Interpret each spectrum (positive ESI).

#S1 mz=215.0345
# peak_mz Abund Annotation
1 72.0808 8 C4H10N+
2 74.0964 12 C4H12N+
3 84.0808 17 C5H10N+
4 99.0917 10 C5H11N2+
5 118.0417 62 C5H9ClN+ loss of CH4ClNO2
6 128.0704 40
7 162.0320 17
8 164.0474 9 C6H11ClNO2+ loss of H2ClN
9 169.0293 100 C5H11Cl2N2+ loss of CH2O2
10 215.0346 30 C6H13Cl2N2O2+ (precursor)
ID: C6H13Cl2N2O2+; most likely C6H12Cl2N2O2 as [M+H]+. No structure assigned. Elutes at 11.5 min.
Candidates for C6H12Cl2N2O2 [M+H]+, with the chance of each: 2,6-bis(chloroamino)hexanoic acid, O=C(O)C(CCCCNCl)NCl (0.33); 2-amino-6-(dichloroamino)hexanoic acid, NC(CCCCN(Cl)Cl)C(=O)O (0.16); other (0.51)

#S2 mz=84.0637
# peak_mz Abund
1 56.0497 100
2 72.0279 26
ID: Best ion formula, uncertain: C4H7N2+. The selected precursor is its M+1 isotope peak. Elutes at 12.1 min.

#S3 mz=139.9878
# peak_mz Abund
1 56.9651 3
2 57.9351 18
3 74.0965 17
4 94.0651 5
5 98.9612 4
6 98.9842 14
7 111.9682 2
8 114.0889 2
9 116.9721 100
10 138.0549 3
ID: Likely inorganic or metal-containing ion. Elutes at 11.8 min.

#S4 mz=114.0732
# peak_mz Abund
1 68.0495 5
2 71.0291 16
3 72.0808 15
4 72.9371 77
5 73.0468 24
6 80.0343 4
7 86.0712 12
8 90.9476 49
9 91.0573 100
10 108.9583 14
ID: No annotation. Elutes at 12.3 min.

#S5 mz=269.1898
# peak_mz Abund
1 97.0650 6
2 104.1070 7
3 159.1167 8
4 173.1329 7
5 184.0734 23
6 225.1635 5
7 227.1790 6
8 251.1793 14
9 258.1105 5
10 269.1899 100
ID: Mass differences fit H2O to 251.1793, C2H2O to 227.1790. Small ions: 173.1329 C13H17+, 159.1167 C12H15+, 104.1070 C5H14NO+, 97.0650 C6H9O+. Often a marker: 104.1070 (choline); isomers are possible. Elutes at 12.1 min.

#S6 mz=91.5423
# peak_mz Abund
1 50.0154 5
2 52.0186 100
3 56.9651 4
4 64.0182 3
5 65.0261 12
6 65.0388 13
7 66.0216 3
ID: No annotation. Elutes at 11.8 min.

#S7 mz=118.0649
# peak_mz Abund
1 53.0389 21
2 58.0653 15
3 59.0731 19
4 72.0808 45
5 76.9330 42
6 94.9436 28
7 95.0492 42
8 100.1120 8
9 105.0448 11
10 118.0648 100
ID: Ion formula C8H8N+; adduct and structure open. Elutes at 12.3 min.

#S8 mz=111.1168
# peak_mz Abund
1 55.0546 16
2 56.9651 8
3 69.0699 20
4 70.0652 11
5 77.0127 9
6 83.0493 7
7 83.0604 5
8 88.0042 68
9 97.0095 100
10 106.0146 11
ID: Mass differences fit C3H6 to 69.0699, C4H8 to 55.0546. Small ions: 69.0699 C5H9+, 55.0546 C4H7+. Elutes at 11.7 min.

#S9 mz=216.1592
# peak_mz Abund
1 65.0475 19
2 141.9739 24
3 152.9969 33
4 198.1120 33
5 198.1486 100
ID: C11H22NO3+; most likely C11H21NO3 as [M+H]+. No structure assigned. Elutes at 11.5 min.

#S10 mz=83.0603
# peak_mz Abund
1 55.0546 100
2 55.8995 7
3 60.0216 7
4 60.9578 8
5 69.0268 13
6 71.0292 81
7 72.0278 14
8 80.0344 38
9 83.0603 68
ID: C4H7N2+; most likely C4H6N2 as [M+H]+. No structure assigned. Elutes at 11.8 min.

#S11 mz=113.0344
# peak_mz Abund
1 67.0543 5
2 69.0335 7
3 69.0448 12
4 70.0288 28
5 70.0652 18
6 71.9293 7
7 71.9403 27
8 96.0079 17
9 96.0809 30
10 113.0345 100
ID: Tentatively Uracil, O=c1cc[nH]c(=O)[nH]1 (C4H4N2O2, [M+H]+). Elutes at 12.0 min.

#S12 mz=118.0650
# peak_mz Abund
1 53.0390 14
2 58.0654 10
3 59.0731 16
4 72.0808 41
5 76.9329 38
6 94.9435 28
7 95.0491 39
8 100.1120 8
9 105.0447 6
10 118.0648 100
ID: Ion formula C8H8N+; adduct and structure open. Elutes at 11.7 min.

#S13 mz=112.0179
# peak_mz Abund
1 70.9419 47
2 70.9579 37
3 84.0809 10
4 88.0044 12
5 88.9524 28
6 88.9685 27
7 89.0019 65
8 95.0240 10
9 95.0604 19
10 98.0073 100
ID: Likely inorganic or metal-containing ion. A better scan would help confirm this. Elutes at 11.8 min.

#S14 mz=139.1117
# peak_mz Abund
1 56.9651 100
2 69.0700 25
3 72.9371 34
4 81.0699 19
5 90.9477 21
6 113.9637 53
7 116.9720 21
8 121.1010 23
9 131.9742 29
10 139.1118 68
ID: Ion formula C9H15O+; adduct and structure open. Much of the strong signal is not assigned to this ion. Elutes at 11.6 min.

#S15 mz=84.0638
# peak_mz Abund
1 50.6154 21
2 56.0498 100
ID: C4H7N2+; most likely C4H6N2 as [M+H]+. No structure assigned. The selected precursor is its M+1 isotope peak. Elutes at 12.3 min.

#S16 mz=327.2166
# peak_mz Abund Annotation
1 81.0699 10 C6H9+
2 95.0489 13 C6H7O+
3 109.0649 35 C7H9O+
4 123.0803 18 C8H11O+
5 149.0966 10 C10H13O+
6 237.1485 14 C14H21O3+ loss of C4H10O2
7 273.1842 22 C18H25O2+ loss of 3 H2O
8 291.1948 100 C18H27O3+ loss of 2 H2O
9 291.2234 11
10 327.2139 15 C18H31O5+ (precursor)
ID: Best ion formula, uncertain: C18H31O5+. This ion alone may not settle the call. Elutes at 11.9 min.

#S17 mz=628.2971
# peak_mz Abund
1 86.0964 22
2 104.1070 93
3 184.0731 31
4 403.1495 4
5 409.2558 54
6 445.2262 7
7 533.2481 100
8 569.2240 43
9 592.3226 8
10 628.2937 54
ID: Mass differences fit C3H9N to 569.2240. Small ions: 104.1070 C5H14NO+, 86.0964 C5H12N+. Often a marker: 104.1070 (choline); isomers are possible. Elutes at 12.3 min.

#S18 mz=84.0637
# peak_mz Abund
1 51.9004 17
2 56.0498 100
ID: C4H7N2+; most likely C4H6N2 as [M+H]+. No structure assigned. The selected precursor is its M+1 isotope peak. Elutes at 11.7 min.

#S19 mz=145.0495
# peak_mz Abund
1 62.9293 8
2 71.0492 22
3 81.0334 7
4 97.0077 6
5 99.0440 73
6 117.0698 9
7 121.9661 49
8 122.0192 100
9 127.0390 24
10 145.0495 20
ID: Ion formula C6H9O4+; adduct and structure open. Elutes at 11.7 min.

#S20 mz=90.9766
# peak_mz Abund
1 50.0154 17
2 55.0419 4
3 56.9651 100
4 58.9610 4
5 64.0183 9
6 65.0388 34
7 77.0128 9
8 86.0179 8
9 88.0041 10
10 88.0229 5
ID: No annotation. Elutes at 11.9 min.

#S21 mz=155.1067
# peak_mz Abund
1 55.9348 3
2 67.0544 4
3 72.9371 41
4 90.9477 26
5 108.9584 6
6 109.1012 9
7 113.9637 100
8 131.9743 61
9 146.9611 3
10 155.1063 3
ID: Best ion formula, uncertain: C9H15O2+. This ion alone may not settle the call. Much of the strong signal is not assigned to this ion. Elutes at 12.0 min.

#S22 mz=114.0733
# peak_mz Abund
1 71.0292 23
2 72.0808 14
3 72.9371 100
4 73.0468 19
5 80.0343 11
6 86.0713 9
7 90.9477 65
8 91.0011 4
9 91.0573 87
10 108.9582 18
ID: No annotation. Elutes at 11.5 min.

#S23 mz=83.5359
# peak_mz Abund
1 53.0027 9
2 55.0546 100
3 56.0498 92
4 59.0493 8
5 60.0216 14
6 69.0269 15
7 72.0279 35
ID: Not annotated. Elutes at 12.0 min.

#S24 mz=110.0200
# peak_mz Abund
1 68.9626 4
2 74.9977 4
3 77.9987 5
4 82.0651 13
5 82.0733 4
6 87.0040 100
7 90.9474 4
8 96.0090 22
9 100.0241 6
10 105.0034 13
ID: Probably not a sample metabolite as such: magnesium adduct ion, MgC2H4N3O+. Elutes at 11.8 min.

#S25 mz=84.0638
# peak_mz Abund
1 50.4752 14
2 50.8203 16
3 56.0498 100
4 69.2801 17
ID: C4H7N2+; most likely C4H6N2 as [M+H]+. No structure assigned. The selected precursor is its M+1 isotope peak. Elutes at 11.9 min.

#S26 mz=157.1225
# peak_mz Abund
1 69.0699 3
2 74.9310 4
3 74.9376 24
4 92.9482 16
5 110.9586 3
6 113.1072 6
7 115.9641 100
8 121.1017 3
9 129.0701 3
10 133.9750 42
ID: Ion formula C9H17O2+; adduct and structure open. A better scan would help confirm this. Much of the strong signal is not assigned to this ion. Elutes at 11.9 min.

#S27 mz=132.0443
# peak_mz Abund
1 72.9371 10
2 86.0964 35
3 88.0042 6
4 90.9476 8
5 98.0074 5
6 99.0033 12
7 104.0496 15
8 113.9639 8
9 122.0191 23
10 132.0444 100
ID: Best ion formula, uncertain: C8H6NO+. Possibly formed in the source. Elutes at 12.1 min.

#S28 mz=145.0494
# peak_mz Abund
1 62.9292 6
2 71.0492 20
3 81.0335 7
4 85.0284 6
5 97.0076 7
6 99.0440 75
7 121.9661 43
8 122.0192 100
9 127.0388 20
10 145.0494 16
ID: Ion formula C6H9O4+; adduct and structure open. Much of the strong signal is not assigned to this ion. Elutes at 12.2 min.

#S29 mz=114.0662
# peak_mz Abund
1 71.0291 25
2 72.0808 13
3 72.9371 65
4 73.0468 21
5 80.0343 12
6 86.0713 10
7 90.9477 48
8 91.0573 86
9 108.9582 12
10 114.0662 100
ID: Best ion formula, uncertain: C4H8N3O+. The call may need more than this one scan. Much of the strong signal is not assigned to this ion. Elutes at 12.3 min.

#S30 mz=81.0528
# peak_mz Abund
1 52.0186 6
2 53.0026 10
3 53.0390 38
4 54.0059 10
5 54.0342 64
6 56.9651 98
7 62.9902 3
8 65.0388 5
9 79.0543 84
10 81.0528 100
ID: No confident match or formula. Elutes at 11.8 min.

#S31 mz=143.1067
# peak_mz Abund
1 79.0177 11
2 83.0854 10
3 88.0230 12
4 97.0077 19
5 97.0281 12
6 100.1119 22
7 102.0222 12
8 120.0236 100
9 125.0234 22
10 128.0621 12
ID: C8H15O2+; most likely C8H14O2 as [M+H]+. No structure assigned. Elutes at 12.1 min.

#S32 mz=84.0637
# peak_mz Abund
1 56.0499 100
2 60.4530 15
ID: Best ion formula, uncertain: C4H7N2+. The selected precursor is its M+1 isotope peak. Elutes at 12.0 min.

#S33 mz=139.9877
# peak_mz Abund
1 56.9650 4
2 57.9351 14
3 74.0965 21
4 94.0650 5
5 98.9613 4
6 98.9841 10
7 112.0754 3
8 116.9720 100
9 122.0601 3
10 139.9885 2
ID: Likely inorganic or metal-containing ion. Elutes at 12.2 min.

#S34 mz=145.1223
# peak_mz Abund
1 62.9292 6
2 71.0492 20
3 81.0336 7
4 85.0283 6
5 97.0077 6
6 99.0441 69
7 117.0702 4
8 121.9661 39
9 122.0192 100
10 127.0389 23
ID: C8H17O2+; most likely C8H16O2 as [M+H]+. No structure assigned. Much of the strong signal is not assigned to this ion. Elutes at 11.9 min.

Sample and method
Organism or sample type: Homo sapiens
Preparation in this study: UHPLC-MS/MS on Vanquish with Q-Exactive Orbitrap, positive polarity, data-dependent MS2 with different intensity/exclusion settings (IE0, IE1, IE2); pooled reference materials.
Material: serum (reference material SRM 909c)
Method: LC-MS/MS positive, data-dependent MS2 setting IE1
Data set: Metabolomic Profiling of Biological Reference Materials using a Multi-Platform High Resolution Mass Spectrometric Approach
Tags: Metabolomics, Biofluid
